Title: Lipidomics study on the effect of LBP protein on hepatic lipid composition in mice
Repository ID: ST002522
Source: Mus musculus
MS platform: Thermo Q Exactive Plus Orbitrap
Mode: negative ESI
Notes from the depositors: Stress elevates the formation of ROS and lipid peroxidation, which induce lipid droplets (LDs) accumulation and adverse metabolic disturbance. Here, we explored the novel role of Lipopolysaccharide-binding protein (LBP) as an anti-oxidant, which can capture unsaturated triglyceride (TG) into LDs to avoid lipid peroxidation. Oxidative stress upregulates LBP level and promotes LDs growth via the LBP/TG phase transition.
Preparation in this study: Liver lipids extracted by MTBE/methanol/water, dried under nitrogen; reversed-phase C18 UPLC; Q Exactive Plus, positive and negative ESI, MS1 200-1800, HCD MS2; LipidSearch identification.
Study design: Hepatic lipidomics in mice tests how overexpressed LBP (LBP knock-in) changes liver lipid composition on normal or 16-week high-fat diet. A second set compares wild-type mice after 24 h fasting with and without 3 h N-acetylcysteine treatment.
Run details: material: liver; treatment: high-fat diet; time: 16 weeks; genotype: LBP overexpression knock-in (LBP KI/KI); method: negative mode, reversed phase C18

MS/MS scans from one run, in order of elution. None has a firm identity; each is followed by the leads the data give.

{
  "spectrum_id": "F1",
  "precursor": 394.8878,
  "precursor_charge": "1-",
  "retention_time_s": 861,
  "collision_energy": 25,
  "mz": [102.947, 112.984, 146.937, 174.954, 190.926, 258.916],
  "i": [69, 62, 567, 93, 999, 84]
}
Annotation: Reads as inorganic or metal-containing ion. Confidence 0.80.

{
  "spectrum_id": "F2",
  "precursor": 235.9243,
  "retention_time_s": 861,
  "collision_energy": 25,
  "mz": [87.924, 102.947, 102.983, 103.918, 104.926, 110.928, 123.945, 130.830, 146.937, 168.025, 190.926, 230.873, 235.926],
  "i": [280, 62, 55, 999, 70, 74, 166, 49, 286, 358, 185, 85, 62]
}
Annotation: Reads as inorganic or metal-containing ion. Confidence 0.80.

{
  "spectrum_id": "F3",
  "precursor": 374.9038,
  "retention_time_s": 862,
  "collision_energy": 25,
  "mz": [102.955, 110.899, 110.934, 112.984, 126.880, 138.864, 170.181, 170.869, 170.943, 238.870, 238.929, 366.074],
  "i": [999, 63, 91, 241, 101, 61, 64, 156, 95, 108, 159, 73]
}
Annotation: Reads as salt cluster ion (C5H5O10ClNa5-). Confidence 0.97.

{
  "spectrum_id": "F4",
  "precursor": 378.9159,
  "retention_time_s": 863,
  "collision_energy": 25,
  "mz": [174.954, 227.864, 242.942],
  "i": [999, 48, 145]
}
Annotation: Reads as inorganic or metal-containing ion. Confidence 0.80.

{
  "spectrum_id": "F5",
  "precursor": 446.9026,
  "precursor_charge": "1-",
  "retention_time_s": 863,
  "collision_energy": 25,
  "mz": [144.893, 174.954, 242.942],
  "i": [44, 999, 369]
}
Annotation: Reads as inorganic or metal-containing ion. Confidence 0.80.

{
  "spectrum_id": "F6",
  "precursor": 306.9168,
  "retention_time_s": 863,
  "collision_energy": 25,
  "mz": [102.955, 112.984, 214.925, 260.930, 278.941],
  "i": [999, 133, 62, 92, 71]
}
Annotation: Reads as inorganic or metal-containing ion. Confidence 0.80.

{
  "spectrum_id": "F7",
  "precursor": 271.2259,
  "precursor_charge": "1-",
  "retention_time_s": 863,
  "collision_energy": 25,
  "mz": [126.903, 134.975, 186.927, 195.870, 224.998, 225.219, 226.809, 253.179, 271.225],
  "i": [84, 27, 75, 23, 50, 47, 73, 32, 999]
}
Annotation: Best ion formula, uncertain: C16H31O3-.

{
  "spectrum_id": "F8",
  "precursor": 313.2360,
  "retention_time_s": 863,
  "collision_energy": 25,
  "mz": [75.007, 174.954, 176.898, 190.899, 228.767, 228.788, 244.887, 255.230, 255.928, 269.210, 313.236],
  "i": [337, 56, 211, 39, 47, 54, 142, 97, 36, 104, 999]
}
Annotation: Best ion formula, uncertain: C18H33O4-.

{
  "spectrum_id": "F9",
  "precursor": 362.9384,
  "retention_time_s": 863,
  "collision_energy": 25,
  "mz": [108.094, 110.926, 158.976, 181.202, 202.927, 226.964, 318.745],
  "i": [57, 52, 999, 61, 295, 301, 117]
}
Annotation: Reads as inorganic or metal-containing ion. Confidence 0.80.

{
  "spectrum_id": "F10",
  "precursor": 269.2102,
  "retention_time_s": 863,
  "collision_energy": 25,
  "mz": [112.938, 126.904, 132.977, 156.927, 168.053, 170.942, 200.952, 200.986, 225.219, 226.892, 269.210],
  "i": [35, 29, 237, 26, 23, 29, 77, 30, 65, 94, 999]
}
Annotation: Composition C16H29O3-; not identified further. This scan alone may not settle the call.

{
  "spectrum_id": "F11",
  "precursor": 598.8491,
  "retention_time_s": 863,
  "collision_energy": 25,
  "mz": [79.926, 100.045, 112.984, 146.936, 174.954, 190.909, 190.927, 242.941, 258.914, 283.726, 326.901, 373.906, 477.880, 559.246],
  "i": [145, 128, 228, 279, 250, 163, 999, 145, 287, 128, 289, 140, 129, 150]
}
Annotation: Reads as inorganic or metal-containing ion. Confidence 0.80.

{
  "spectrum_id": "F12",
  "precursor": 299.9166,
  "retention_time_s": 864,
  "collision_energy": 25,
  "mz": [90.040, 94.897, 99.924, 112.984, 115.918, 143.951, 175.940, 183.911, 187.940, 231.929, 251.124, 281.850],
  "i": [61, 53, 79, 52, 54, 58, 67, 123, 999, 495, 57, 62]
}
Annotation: Reads as inorganic or metal-containing ion. Confidence 0.80.

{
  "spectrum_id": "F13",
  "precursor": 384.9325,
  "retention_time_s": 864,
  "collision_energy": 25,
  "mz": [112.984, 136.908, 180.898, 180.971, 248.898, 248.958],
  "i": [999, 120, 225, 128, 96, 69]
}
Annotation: Reads as inorganic or metal-containing ion. Confidence 0.80.

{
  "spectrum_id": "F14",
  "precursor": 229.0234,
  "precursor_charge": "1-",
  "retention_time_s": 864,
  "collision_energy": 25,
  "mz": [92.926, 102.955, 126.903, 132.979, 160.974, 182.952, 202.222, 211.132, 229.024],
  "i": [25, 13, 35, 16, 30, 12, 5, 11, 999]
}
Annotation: Reads as inorganic or metal-containing ion. Confidence 0.80.

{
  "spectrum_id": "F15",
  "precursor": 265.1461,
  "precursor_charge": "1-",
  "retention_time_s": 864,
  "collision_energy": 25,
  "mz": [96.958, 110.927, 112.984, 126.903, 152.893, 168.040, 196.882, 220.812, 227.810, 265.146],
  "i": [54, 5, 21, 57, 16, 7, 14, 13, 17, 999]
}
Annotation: Reads as inorganic or metal-containing ion. Confidence 0.80.

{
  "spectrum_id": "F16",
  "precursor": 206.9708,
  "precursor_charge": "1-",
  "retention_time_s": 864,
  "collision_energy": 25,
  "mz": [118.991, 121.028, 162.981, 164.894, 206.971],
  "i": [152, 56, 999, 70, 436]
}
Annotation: Reads as inorganic or metal-containing ion. This scan alone may not settle the call. Confidence 0.78.

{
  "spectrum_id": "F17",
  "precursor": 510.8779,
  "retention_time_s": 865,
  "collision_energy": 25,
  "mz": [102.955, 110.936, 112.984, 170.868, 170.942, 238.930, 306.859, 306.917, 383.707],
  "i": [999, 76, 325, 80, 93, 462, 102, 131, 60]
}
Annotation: Reads as inorganic or metal-containing ion. Confidence 0.80.

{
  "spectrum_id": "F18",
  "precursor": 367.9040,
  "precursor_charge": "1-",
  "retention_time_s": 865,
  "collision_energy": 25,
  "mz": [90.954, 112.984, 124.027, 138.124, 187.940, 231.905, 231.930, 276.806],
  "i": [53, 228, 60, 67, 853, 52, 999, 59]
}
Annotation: Reads as inorganic or metal-containing ion. Confidence 0.80.

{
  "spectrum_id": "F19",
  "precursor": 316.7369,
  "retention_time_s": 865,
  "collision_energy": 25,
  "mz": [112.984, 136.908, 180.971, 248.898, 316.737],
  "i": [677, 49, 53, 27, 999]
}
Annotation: Reads as inorganic or metal-containing ion. Confidence 0.80.

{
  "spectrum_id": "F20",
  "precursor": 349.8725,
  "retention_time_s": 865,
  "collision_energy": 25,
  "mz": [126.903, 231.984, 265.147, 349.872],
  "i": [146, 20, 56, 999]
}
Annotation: Reads as inorganic or metal-containing ion. Confidence 0.80.

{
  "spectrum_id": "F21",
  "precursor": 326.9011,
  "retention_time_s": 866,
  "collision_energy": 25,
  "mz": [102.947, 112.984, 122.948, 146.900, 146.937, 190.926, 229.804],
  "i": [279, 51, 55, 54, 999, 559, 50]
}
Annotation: Reads as inorganic or metal-containing ion. Confidence 0.80.

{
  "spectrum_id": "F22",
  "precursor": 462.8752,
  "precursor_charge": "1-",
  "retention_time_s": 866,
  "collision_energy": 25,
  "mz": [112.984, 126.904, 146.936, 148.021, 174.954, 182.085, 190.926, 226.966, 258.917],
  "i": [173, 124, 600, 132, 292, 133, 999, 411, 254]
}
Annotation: Reads as inorganic or metal-containing ion. Confidence 0.80.
